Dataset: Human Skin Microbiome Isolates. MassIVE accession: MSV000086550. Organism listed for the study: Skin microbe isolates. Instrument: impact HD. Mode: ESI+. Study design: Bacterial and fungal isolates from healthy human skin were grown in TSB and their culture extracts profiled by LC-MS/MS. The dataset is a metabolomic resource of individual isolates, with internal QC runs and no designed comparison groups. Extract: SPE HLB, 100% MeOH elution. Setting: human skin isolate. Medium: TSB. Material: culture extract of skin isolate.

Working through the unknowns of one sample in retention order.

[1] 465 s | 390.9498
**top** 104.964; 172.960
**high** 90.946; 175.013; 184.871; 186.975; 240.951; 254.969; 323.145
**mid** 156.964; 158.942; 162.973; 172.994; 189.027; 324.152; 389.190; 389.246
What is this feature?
Likely inorganic or metal-containing ion.

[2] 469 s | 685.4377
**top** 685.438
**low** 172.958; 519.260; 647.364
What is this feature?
The ion is C42H63NaO4P+. This ion alone may not settle the call.

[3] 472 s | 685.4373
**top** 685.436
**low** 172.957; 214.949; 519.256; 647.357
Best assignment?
The ion is C42H63NaO4P+. This ion alone may not settle the call.

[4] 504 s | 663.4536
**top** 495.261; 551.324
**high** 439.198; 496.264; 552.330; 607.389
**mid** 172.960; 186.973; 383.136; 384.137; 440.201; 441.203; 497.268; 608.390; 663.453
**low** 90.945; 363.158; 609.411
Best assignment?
The ion is C42H64O4P+. This scan alone may not settle the call. Some main peaks are unassigned, so the spectrum may be mixed.

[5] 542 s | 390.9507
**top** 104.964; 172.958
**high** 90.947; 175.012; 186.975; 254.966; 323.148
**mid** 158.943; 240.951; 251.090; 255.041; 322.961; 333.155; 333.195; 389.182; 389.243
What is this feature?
Likely inorganic or metal-containing ion.

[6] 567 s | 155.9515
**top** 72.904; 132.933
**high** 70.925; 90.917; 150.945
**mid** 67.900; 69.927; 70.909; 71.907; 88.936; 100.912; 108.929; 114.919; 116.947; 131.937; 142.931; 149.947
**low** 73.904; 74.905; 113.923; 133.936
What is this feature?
Likely inorganic or metal-containing ion.

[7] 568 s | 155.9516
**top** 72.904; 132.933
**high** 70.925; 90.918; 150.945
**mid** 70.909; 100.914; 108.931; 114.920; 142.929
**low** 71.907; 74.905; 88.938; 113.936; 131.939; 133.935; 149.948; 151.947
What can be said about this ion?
Likely inorganic or metal-containing ion.

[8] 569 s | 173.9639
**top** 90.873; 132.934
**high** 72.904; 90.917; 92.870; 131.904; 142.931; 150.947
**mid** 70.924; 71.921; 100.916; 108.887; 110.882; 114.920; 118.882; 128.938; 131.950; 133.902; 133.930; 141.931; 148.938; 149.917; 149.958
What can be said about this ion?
Likely inorganic or metal-containing ion.
